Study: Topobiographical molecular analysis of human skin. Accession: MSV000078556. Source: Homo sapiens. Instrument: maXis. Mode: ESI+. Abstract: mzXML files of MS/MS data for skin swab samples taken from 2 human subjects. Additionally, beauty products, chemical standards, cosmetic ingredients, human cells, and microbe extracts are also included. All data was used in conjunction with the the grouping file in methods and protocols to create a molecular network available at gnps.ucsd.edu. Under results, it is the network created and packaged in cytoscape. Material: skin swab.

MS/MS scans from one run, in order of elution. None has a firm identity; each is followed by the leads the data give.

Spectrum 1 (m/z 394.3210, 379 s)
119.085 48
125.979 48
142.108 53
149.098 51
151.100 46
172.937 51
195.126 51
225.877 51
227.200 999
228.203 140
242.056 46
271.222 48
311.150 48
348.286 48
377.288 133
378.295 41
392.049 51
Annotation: Ion formula C20H44NO6+; adduct and structure open. Much of the strong signal is not assigned to this ion.

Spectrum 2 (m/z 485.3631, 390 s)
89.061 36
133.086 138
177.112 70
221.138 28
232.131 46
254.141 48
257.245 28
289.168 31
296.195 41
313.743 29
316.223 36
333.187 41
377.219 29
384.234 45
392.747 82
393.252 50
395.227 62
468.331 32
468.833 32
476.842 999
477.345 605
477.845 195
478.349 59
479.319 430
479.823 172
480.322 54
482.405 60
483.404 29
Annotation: Ion formula probably C31H49O4+. The call may need more than this one scan. Much of the strong signal is not assigned to this ion.

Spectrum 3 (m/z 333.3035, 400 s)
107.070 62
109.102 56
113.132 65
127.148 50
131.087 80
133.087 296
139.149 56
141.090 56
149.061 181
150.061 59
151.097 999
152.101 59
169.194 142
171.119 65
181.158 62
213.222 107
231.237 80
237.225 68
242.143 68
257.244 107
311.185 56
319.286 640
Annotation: [M+H]+ of C19H40O4; a weak lead is 2-[2-(2-tridecoxyethoxy)ethoxy]ethanol, CCCCCCCCCCCCCOCCOCCOCCO or something close to it.
Peak assignments: 319.286 = C18H39O4+ (CH2 lost); 257.244 = C16H33O2+ (C3H8O2 lost); 213.222 = C14H29O+ (C5H12O3 lost); 181.158 = C12H21O+ (C7H20O3 lost); 169.194 = C12H25+ (C7H16O4 lost); 151.097 = C6H15O4+ (C13H26 lost); 141.090 = C8H13O2+ (C11H28O2 lost); 139.149 = C10H19+ (C9H22O4 lost); 127.148 = C9H19+; 113.132 = C8H17+; 109.102 = C8H13+; 107.070 = C4H11O3+

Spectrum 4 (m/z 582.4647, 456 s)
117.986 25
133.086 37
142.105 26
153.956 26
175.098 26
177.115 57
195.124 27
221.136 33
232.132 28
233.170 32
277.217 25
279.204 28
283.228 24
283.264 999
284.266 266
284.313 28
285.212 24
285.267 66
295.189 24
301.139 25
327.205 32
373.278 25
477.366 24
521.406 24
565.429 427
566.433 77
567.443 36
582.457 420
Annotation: Likely CCCCCCCCCCCCCCCC(=O)OCCOCCOCCOCCOCCOCCOCCO or a close isomer (C30H60O9, [M+NH4]+). Likely class: Fatty Acyls.
Structure candidates for C30H60O9 [M+NH4]+, most likely first: CCCCCCCCCCCCCCCC(=O)OCCOCCOCCOCCOCCOCCOCCO 71%; other 29%
Peak assignments: 582.457 = C30H64NO9+ precursor; 565.429 = C30H61O9+ (NH3 lost); 283.264 = C18H35O2+
